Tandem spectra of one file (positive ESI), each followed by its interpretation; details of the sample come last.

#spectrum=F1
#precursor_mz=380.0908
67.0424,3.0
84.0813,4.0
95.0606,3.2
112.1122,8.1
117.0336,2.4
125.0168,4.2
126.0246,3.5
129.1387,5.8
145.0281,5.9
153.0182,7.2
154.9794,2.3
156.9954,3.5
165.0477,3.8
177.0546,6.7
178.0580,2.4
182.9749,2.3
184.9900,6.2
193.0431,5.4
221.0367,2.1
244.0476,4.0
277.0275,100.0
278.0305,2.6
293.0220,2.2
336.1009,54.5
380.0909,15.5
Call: C16H18N3O6S+; most likely C16H17N3O6S as [M+H]+. No structure assigned. Estimated probability 0.74. CE 27.5.
Peaks:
380.0909 precursor
336.1009 C15H18N3O4S+ loss of CO2
277.0275 C12H9N2O4S+
193.0431 C9H9N2OS+
184.9900 C7H5O4S+
177.0546 C10H9O3+
153.0182 C7H5O4+
145.0281 C9H5O2+
125.0168 C5H5N2S+
84.0813 C5H10N+

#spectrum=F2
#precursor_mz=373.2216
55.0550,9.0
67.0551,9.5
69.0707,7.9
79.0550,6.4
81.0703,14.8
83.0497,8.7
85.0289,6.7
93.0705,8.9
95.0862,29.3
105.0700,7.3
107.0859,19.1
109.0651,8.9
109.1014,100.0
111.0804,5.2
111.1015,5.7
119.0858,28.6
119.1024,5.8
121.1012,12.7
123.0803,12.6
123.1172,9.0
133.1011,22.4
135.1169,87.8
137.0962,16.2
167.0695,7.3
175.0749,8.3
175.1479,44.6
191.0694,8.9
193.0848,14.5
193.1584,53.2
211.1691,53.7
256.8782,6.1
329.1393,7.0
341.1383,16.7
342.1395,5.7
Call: C19H33O7+; most likely C19H32O7 as [M+H]+. No structure assigned. Likely class: Fatty Acyls. Estimated probability 0.95. CE 27.5.
Peaks:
211.1691 C13H23O2+
193.1584 C13H21O+
191.0694 C11H11O3+
175.1479 C13H19+
175.0749 C11H11O2+
167.0695 C9H11O3+
137.0962 C9H13O+
135.1169 C10H15+
133.1011 C10H13+
123.1172 C9H15+
123.0803 C8H11O+
121.1012 C9H13+
119.0858 C9H11+
111.0804 C7H11O+
109.1014 C8H13+
109.0651 C7H9O+
107.0859 C8H11+
105.0700 C8H9+
95.0862 C7H11+
93.0705 C7H9+
85.0289 C4H5O2+
83.0497 C5H7O+
81.0703 C6H9+
79.0550 C6H7+
69.0707 C5H9+
67.0551 C5H7+
55.0550 C4H7+
Structure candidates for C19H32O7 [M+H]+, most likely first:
CC1=CC(=O)CC(C)(C)C1CCC(C)OC1OC(CO)C(O)C(O)C1O (0.12)
other (0.88)

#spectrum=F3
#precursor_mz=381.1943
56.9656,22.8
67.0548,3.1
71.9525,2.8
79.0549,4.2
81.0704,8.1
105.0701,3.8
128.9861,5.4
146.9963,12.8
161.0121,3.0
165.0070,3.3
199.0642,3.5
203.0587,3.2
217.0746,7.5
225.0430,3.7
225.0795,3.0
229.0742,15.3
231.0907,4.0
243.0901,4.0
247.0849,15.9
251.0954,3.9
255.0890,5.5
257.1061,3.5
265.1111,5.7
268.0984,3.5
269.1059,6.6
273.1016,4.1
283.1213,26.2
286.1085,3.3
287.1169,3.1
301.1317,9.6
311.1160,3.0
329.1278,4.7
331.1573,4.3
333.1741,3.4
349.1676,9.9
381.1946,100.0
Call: Neutral losses: CH4O to 349.1676. By mass alone: 105.0701 C8H9+, 81.0704 C6H9+, 67.0548 C5H7+. CE 27.5.

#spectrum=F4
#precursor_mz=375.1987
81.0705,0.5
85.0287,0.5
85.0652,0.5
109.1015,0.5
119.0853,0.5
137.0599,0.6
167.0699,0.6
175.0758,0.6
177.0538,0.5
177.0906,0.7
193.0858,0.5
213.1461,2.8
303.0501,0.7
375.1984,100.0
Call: Tentative composition C16H32NaO8+. Estimated probability 0.71. CE 27.5.
Peaks:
375.1984 precursor
213.1461 C10H22NaO3+
193.0858 C11H13O3+
177.0906 C11H13O2+
177.0538 C10H9O3+
175.0758 C11H11O2+
167.0699 C9H11O3+
137.0599 C8H9O2+
119.0853 C9H11+
109.1015 C8H13+
85.0652 C5H9O+
85.0287 C4H5O2+
81.0705 C6H9+

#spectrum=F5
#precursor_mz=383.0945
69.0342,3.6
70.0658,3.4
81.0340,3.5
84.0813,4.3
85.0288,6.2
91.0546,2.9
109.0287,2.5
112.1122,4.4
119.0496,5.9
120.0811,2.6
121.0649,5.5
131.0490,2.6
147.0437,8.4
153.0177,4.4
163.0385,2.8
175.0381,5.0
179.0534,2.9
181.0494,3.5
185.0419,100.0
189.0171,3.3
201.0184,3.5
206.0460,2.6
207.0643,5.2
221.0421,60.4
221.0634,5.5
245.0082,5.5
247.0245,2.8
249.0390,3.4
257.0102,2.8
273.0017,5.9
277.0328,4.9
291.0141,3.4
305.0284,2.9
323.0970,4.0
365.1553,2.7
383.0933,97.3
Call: Likely Benzoic acid + 1O, 2MeO, O-Hex, COc1cc(C(=O)OC2OC(CO)C(O)C(O)C2O)cc(OC)c1O or a close isomer (C15H20O10, [M+Na]+). Estimated probability 0.83. CE 27.5.
Peaks:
383.0933 precursor
323.0970 C12H19O10+ loss of C3HNa
277.0328 C11H10NaO7+
221.0634 C6H14NaO7+
221.0421 C9H10NaO5+
207.0643 C11H11O4+
185.0419 C6H10NaO5+
175.0381 C10H7O3+
153.0177 C7H5O4+
147.0437 C9H7O2+
121.0649 C8H9O+
119.0496 C8H7O+
85.0288 C4H5O2+
Structure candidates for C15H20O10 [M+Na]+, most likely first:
Benzoic acid + 1O, 2MeO, O-Hex, COc1cc(C(=O)OC2OC(CO)C(O)C(O)C2O)cc(OC)c1O (0.25)
Glucosyringic acid, COc1cc(C(=O)O)cc(OC)c1OC1OC(CO)C(O)C(O)C1O (0.04)
other (0.71)

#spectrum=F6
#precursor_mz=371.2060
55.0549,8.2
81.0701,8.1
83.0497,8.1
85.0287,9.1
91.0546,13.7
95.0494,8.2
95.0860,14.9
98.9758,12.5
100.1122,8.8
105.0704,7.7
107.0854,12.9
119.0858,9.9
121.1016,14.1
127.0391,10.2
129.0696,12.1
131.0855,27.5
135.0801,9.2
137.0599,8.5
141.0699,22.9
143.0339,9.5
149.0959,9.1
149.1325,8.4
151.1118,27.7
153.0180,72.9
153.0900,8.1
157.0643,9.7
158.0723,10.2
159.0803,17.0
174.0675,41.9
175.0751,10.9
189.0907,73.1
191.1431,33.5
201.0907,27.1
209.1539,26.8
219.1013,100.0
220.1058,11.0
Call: Tentative composition C19H31O7+. Estimated probability 0.55. CE 27.5.
Peaks:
209.1539 C13H21O2+
201.0907 C13H13O2+
191.1431 C13H19O+
189.0907 C12H13O2+
175.0751 C11H11O2+
174.0675 C11H10O2+•
159.0803 C11H11O+
158.0723 C11H10O+•
157.0643 C11H9O+
153.0900 C9H13O2+
153.0180 C7H5O4+
151.1118 C10H15O+
149.1325 C11H17+
149.0959 C10H13O+
143.0339 C6H7O4+
141.0699 C11H9+
137.0599 C8H9O2+
135.0801 C9H11O+
131.0855 C10H11+
129.0696 C10H9+
127.0391 C6H7O3+
121.1016 C9H13+
119.0858 C9H11+
107.0854 C8H11+
105.0704 C8H9+
95.0860 C7H11+
95.0494 C6H7O+
91.0546 C7H7+
85.0287 C4H5O2+
83.0497 C5H7O+
81.0701 C6H9+
55.0549 C4H7+

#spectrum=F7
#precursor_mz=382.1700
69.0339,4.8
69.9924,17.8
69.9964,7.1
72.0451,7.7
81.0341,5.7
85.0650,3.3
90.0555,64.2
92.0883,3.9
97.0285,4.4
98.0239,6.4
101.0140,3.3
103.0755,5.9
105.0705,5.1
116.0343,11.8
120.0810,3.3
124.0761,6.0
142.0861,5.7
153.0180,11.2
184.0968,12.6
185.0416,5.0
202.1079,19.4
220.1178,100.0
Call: Tentatively CC(C)(COC1OC(CO)C(O)C(O)C1O)C(O)C(=O)NCCC(=O)O or a related isomer (C15H27NO10, [M+H]+). Likely class: Fatty Acyls. Estimated probability 0.66. CE 27.5.
Peaks:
220.1178 C9H18NO5+
202.1079 C9H16NO4+
184.0968 C9H14NO3+
153.0180 C7H5O4+
142.0861 C7H12NO2+
124.0761 C7H10NO+
116.0343 C4H6NO3+
105.0705 C8H9+
103.0755 C5H11O2+
98.0239 C4H4NO2+
97.0285 C5H5O2+
90.0555 C3H8NO2+
81.0341 C5H5O+
72.0451 C3H6NO+
69.9924 C2NO2+
69.0339 C4H5O+
Structure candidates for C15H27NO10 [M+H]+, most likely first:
CC(C)(COC1OC(CO)C(O)C(O)C1O)C(O)C(=O)NCCC(=O)O (0.22)
other (0.78)

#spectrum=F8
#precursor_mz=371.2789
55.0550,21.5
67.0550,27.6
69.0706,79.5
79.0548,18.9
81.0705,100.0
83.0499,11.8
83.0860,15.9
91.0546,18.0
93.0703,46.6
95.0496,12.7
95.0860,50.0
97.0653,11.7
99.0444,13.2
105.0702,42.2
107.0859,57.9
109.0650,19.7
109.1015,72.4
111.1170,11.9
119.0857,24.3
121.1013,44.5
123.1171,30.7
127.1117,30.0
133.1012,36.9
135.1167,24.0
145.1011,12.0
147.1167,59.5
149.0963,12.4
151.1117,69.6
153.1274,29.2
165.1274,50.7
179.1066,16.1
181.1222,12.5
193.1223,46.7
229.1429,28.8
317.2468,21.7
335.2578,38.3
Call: C21H39O5+; most likely C21H38O5 as [M+H]+. No structure assigned. Estimated probability 0.86. CE 27.5.
Peaks:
335.2578 C21H35O3+ loss of 2 H2O
317.2468 C21H33O2+ loss of 3 H2O
229.1429 C12H21O4+
193.1223 C12H17O2+
181.1222 C11H17O2+
179.1066 C11H15O2+
165.1274 C11H17O+
153.1274 C10H17O+
151.1117 C10H15O+
149.0963 C10H13O+
147.1167 C11H15+
145.1011 C11H13+
135.1167 C10H15+
133.1012 C10H13+
127.1117 C8H15O+
123.1171 C9H15+
121.1013 C9H13+
119.0857 C9H11+
111.1170 C8H15+
109.1015 C8H13+
109.0650 C7H9O+
107.0859 C8H11+
105.0702 C8H9+
99.0444 C5H7O2+
97.0653 C6H9O+
95.0860 C7H11+
95.0496 C6H7O+
93.0703 C7H9+
91.0546 C7H7+
83.0860 C6H11+
83.0499 C5H7O+
81.0705 C6H9+
79.0548 C6H7+
69.0706 C5H9+
67.0550 C5H7+
55.0550 C4H7+
Structure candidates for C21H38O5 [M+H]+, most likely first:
CCC1OC(=O)C(C)C(O)C(C)CC(C)CC(C)C(=O)C(C)C(O)C1C (0.10)
other (0.90)

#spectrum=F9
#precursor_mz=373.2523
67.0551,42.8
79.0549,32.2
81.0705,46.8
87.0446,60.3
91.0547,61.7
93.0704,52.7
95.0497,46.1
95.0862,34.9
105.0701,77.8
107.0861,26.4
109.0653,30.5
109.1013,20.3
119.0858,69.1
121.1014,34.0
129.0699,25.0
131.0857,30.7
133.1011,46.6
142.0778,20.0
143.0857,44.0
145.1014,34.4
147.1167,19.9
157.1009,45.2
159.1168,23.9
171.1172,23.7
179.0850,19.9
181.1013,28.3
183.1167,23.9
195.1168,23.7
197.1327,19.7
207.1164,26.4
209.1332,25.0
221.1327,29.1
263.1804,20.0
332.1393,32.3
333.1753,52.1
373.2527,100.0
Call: Candidate ion formulas, none certain: C27H33O+, score 0.70. Under C27H33O+: fragment formulas: 263.1804 C20H23+, 221.1327 C17H17+, 209.1332 C16H17+, 207.1164 C16H15+, 197.1327 C15H17+, 195.1168 C15H15+, 183.1167 C14H15+, 181.1013 C14H13+, 179.0850 C14H11+, 171.1172 C13H15+, 159.1168 C12H15+, 157.1009 C12H13+, 147.1167 C11H15+, 145.1014 C11H13+, 143.0857 C11H11+, 133.1011 C10H13+, 131.0857 C10H11+, 129.0699 C10H9+, 121.1014 C9H13+, 119.0858 C9H11+, 109.1013 C8H13+, 109.0653 C7H9O+, 107.0861 C8H11+, 105.0701 C8H9+, 95.0862 C7H11+, 95.0497 C6H7O+, 93.0704 C7H9+, 91.0547 C7H7+, 81.0705 C6H9+, 79.0549 C6H7+, 67.0551 C5H7+. CE 27.5.

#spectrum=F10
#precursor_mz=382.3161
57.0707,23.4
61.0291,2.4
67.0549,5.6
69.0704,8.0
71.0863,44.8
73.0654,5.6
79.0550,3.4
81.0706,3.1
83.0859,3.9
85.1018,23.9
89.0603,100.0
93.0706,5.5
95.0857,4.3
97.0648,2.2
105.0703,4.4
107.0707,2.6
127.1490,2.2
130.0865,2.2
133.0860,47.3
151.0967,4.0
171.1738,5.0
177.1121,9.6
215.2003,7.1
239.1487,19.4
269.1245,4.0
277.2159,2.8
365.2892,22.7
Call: Tentatively 3,6,9,12,15-Pentaoxatetracosan-1-ol, CCCCCCCCCOCCOCCOCCOCCOCCO or a related isomer (C19H40O6, [M+NH4]+). Likely class: Organooxygen compounds. Estimated probability 0.51. CE 27.5.
Peaks:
365.2892 C19H41O6+ loss of NH3
239.1487 C10H23O6+
177.1121 C8H17O4+
171.1738 C11H23O+
151.0967 C6H15O4+
133.0860 C6H13O3+
105.0703 C8H9+
95.0857 C7H11+
93.0706 C7H9+
89.0603 C4H9O2+
85.1018 C6H13+
73.0654 C4H9O+
71.0863 C5H11+
69.0704 C5H9+
67.0549 C5H7+
57.0707 C4H9+
Structure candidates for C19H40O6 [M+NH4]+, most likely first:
3,6,9,12,15-Pentaoxatetracosan-1-ol, CCCCCCCCCOCCOCCOCCOCCOCCO (0.37)
CCC(C)CCCCCOCCOCCOCCOCCOCCO (0.07)
CCCCCCC(C)COCCOCCOCCOCCOCCO (0.07)
CCCC(C)CCCCOCCOCCOCCOCCOCCO (0.05)
CCCCCC(C)CCOCCOCCOCCOCCOCCO (0.05)
other (0.39)

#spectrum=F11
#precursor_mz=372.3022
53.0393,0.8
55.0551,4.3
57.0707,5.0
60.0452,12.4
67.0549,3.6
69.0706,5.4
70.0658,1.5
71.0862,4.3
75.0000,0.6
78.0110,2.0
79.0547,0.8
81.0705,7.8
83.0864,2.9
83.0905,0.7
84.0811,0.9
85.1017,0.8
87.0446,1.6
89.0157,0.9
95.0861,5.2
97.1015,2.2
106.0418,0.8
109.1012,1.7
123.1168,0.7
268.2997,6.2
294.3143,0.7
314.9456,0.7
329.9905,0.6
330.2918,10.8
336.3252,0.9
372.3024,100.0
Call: Neutral losses: C2H2O to 330.2918. By mass alone: 123.1168 C9H15+, 109.1012 C8H13+, 97.1015 C7H13+, 95.0861 C7H11+, 87.0446 C4H7O2+, 85.1017 C6H13+, 84.0811 C5H10N+, 79.0547 C6H7+. CE 27.5.

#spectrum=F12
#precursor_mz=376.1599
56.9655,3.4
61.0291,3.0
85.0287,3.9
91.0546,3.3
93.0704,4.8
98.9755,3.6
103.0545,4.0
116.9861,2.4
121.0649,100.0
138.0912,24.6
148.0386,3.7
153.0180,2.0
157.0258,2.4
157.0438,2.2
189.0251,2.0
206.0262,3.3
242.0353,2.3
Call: Tentative composition C16H26NO9+. Estimated probability 0.57. CE 27.5.
Peaks:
138.0912 C8H12NO+
121.0649 C8H9O+
103.0545 C8H7+
93.0704 C7H9+

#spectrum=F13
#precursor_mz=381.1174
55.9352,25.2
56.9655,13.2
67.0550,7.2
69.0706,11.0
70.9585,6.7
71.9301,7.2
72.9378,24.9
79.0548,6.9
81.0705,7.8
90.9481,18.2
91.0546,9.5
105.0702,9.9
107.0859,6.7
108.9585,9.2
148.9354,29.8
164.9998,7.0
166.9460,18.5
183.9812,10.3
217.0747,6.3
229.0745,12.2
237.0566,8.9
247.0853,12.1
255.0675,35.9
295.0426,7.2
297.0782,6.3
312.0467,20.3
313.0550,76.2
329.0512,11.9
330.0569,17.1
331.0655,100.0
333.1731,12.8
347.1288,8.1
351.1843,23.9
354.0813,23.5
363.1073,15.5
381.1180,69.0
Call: Neutral losses: H2O to 363.1073, C5H8 to 313.0550. By mass alone: 107.0859 C8H11+, 105.0702 C8H9+, 91.0546 C7H7+. CE 27.5.

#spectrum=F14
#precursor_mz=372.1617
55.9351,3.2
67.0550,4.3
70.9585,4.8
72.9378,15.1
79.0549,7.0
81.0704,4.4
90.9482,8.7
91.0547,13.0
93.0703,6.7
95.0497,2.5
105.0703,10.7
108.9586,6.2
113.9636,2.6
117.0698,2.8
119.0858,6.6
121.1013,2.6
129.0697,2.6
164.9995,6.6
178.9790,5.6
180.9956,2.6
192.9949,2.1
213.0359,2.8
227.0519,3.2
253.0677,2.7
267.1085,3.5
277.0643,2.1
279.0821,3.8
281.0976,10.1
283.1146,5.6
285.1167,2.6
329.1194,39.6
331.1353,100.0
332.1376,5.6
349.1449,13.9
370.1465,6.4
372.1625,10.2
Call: Neutral losses: C3H9NO2 to 281.0976. By mass alone: 119.0858 C9H11+, 105.0703 C8H9+, 93.0703 C7H9+, 91.0547 C7H7+. CE 27.5.

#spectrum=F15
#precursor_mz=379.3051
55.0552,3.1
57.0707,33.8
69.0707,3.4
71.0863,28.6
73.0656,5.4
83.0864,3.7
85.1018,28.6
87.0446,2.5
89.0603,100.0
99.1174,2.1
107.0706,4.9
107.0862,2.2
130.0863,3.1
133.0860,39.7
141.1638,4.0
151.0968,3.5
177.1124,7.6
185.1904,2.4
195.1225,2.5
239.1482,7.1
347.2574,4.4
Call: Tentatively 2-[2-[2-[2-(2-decoxyethoxy)ethoxy]ethoxy]ethoxy]ethanol, CCCCCCCCCCOCCOCCOCCOCCOCCO or a related isomer (C20H42O6, [M+H]+). Estimated probability 0.63. CE 27.5.
Peaks:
239.1482 C10H23O6+
177.1124 C8H17O4+
141.1638 C10H21+
133.0860 C6H13O3+
107.0706 C4H11O3+
89.0603 C4H9O2+
85.1018 C6H13+
73.0656 C4H9O+
71.0863 C5H11+
57.0707 C4H9+
Structure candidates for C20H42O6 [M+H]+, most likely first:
2-[2-[2-[2-(2-decoxyethoxy)ethoxy]ethoxy]ethoxy]ethanol, CCCCCCCCCCOCCOCCOCCOCCOCCO (0.63)
CCCCCCC(C)CCOCCOCCOCCOCCOCCO (0.03)
other (0.34)

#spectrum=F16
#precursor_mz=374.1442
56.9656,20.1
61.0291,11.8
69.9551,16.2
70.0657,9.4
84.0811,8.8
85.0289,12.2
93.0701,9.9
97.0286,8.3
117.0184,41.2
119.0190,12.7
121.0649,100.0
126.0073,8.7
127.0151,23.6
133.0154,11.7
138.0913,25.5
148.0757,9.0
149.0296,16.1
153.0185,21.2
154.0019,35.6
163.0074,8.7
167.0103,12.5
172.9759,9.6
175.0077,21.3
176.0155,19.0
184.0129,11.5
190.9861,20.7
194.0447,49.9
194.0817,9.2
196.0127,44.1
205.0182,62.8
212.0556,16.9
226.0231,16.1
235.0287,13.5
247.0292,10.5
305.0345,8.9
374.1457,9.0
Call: Tentative composition C16H24NO9+. CE 27.5.
